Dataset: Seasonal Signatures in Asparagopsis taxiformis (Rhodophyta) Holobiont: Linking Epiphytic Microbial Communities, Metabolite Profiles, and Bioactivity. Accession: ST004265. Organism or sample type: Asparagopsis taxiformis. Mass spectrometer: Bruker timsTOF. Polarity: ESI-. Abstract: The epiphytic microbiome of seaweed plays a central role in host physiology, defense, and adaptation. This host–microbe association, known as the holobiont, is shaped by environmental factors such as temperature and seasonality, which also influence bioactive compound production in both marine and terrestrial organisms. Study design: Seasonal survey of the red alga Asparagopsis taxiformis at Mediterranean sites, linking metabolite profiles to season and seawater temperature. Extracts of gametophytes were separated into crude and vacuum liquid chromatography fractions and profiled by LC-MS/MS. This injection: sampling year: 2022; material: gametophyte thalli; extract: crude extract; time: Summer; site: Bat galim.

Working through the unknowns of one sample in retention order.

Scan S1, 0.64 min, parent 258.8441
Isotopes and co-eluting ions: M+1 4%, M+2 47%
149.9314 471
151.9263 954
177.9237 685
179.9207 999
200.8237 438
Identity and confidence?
Likely inorganic or metal-containing ion. A better scan would help confirm this. Estimated probability 0.78.

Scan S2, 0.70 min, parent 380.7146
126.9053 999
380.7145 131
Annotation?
Likely inorganic or metal-containing ion. A better scan would help confirm this. Estimated probability 0.78.

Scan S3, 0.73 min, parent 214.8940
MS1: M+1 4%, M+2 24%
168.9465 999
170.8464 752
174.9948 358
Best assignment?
Likely inorganic or metal-containing ion. A better scan would help confirm this. Estimated probability 0.78.

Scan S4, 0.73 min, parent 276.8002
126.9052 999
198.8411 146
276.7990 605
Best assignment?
Likely inorganic or metal-containing ion. A better scan would help confirm this. Estimated probability 0.78.

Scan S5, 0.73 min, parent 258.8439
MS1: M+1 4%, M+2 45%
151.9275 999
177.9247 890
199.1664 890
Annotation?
Likely inorganic or metal-containing ion. A better scan would help confirm this. Estimated probability 0.78.

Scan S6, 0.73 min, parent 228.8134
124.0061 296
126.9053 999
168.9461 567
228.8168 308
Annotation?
Likely inorganic or metal-containing ion. Estimated probability 0.80.

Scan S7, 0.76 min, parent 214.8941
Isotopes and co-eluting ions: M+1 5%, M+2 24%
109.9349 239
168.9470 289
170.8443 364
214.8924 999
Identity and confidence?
Likely inorganic or metal-containing ion. A better scan would help confirm this. Estimated probability 0.78.

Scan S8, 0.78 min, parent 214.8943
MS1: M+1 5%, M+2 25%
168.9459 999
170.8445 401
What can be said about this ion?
Likely inorganic or metal-containing ion. A better scan would help confirm this. Estimated probability 0.78.

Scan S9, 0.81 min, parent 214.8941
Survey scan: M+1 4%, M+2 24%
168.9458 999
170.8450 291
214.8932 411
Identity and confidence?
Likely inorganic or metal-containing ion. A better scan would help confirm this. Estimated probability 0.78.

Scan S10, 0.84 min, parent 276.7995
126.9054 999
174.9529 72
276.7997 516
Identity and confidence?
Likely inorganic or metal-containing ion. A better scan would help confirm this. Estimated probability 0.78.

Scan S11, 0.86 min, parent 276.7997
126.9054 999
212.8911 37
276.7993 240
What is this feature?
Likely inorganic or metal-containing ion. A better scan would help confirm this. Estimated probability 0.78.

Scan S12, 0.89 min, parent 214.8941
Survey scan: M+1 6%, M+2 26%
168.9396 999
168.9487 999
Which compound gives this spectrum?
Likely inorganic or metal-containing ion. A better scan would help confirm this. Estimated probability 0.78.

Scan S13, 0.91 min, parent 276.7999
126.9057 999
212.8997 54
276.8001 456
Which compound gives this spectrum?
Likely inorganic or metal-containing ion. A better scan would help confirm this. Estimated probability 0.78.

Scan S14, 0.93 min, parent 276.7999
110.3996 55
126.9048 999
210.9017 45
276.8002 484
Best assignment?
Likely inorganic or metal-containing ion. A better scan would help confirm this. Estimated probability 0.78.

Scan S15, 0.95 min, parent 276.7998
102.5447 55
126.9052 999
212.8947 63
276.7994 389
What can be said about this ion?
Likely inorganic or metal-containing ion. A better scan would help confirm this. Estimated probability 0.78.
